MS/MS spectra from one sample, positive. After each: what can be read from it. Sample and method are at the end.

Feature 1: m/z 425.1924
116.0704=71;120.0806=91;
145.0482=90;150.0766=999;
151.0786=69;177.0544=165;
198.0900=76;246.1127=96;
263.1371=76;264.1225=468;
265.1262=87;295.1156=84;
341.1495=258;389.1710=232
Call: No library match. No formula scored well. Losses from the precursor: 2 H2O to 389.1710. Low-mass fragments fit 120.0806 C8H10N+, 116.0704 C5H10NO2+. RT = 2.7 min

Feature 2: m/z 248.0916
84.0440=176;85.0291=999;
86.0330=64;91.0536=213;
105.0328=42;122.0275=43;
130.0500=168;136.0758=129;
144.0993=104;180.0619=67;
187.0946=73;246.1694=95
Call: Likely formula C13H13NO4 ([M+H]+, ion C13H14NO4+). RT = 1.5 min.
Annotated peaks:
84.0440: C4H6NO+
85.0291: C4H5O2+
91.0536: C7H7+
105.0328: C7H5O+
130.0500: C5H8NO3+
136.0758: C8H10NO+

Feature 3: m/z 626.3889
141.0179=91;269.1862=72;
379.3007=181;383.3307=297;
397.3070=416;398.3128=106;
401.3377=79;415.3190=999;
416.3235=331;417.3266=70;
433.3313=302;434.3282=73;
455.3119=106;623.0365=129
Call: Ion formula probably C33H56NO10+. This ion alone may not settle the call. RT = 5.1 min.
Annotated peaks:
141.0179: C6H5O4+
383.3307: C27H43O+
397.3070: C27H41O2+
401.3377: C27H45O2+
415.3190: C27H43O3+
433.3313: C27H45O4+

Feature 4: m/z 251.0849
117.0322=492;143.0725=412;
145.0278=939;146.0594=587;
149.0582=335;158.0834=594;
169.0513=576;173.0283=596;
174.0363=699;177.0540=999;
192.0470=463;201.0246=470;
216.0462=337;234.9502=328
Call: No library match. No formula scored well. RT = 2.4 min

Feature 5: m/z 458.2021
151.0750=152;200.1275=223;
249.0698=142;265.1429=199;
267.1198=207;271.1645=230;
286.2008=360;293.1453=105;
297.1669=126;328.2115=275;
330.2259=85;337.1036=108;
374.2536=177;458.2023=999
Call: The ion is C21H32NO10+. Likely class: Organooxygen compounds. This scan alone may not settle the call. RT = 3.7 min.
Annotated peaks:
151.0750: C9H11O2+
200.1275: C10H18NO3+
265.1429: C15H21O4+
286.2008: C15H28NO4+
297.1669: C16H25O5+
328.2115: C17H30NO5+
458.2023: C21H32NO10+ precursor

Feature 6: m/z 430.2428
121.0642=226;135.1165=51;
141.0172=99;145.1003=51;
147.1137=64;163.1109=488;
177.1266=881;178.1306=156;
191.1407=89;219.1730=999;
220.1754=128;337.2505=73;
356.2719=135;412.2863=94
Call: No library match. No formula scored well. Low-mass fragments fit 145.1003 C11H13+, 135.1165 C10H15+. RT = 5.2 min

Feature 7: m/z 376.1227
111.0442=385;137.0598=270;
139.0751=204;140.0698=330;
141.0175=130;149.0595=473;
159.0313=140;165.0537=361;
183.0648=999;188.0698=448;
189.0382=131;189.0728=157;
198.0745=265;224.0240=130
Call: Ion formula probably C15H22NO10+. RT = 1.1 min.
Annotated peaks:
111.0442: C6H7O2+
137.0598: C8H9O2+
139.0751: C8H11O2+
141.0175: C6H5O4+
149.0595: C9H9O2+
159.0313: C9H5NO2+•
165.0537: C9H9O3+
183.0648: C9H11O4+
188.0698: C11H10NO2+
189.0382: C7H9O6+
198.0745: C9H12NO4+

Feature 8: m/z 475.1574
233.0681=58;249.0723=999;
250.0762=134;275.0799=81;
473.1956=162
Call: Ion formula probably C22H28NaO10+. RT = 3.0 min.
Annotated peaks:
249.0723: C11H14NaO5+

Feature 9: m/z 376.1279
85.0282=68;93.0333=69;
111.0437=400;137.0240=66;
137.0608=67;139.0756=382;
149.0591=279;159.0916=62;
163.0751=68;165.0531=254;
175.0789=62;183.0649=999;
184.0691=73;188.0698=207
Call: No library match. No formula scored well. Low-mass fragments fit 139.0756 C8H11O2+, 85.0282 C4H5O2+. RT = 2.2 min

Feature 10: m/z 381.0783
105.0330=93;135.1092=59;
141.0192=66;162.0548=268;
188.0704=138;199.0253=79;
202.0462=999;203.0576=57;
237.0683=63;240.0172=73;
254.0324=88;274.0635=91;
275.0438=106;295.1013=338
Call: Ion formula probably C15H18NaO10+. This ion alone may not settle the call. RT = 1.2 min.
Annotated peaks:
105.0330: C7H5O+
202.0462: C8H10O6+•

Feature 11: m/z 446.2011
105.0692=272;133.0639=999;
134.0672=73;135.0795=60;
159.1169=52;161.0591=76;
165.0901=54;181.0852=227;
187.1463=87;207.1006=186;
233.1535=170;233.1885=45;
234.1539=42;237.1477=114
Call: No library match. Tentative formulas, best first: C20H32NO10+ 0.67. Top candidate: [M+NH4]+ of C20H28O10. If C20H32NO10+: fragments: 237.1477 C14H21O3+, 233.1885 C16H25O+, 233.1535 C15H21O2+, 207.1006 C12H15O3+, 187.1463 C14H19+, 181.0852 C10H13O3+, 165.0901 C10H13O2+, 161.0591 C10H9O2+, 159.1169 C12H15+, 135.0795 C9H11O+, 133.0639 C9H9O+, 105.0692 C8H9+. RT = 4.2 min

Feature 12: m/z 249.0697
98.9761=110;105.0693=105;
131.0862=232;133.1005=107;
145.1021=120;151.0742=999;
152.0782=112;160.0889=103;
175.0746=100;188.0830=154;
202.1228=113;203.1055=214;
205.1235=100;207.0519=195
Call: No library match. No formula scored well. Low-mass fragments fit 133.1005 C10H13+, 105.0693 C8H9+. RT = 3.8 min

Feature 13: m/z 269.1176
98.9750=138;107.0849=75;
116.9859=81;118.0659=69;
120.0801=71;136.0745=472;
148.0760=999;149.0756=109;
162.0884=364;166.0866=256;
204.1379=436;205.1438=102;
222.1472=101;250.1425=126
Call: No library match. No formula scored well. Low-mass fragments fit 120.0801 C8H10N+, 107.0849 C8H11+. RT = 4.7 min

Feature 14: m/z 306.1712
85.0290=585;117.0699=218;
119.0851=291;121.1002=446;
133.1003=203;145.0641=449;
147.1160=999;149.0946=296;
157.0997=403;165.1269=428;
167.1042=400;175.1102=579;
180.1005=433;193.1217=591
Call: Likely formula C14H24O4S ([M+NH4]+, ion C14H28NO4S+). RT = 3.7 min.
Annotated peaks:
85.0290: C4H5O2+
117.0699: C9H9+
119.0851: C9H11+
121.1002: C9H13+
133.1003: C10H13+
145.0641: C10H9O+
147.1160: C11H15+
149.0946: C10H13O+
157.0997: C12H13+
165.1269: C11H17O+
175.1102: C12H15O+
193.1217: C12H17O2+

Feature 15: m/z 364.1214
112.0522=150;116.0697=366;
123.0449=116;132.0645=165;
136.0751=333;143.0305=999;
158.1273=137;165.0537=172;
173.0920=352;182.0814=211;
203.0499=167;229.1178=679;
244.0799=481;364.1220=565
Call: Likely formula C12H23NO10 ([M+Na]+, ion C12H23NNaO10+). This scan alone may not settle the call. RT = 0.4 min.
Annotated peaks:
116.0697: C5H10NO2+
132.0645: C5H10NO3+
136.0751: C8H10NO+
143.0305: C4H8NaO4+
165.0537: C9H9O3+
182.0814: C9H12NO3+
244.0799: C10H14NO6+
364.1220: C12H23NNaO10+ precursor

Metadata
Sample origin: Homo sapiens
Instrument: impact
Sample metadata: material: Urine; clinical group: type 1 diabetes; method: C18 RP-UHPLC, positive mode, Bruker Maxis Impact
Dataset: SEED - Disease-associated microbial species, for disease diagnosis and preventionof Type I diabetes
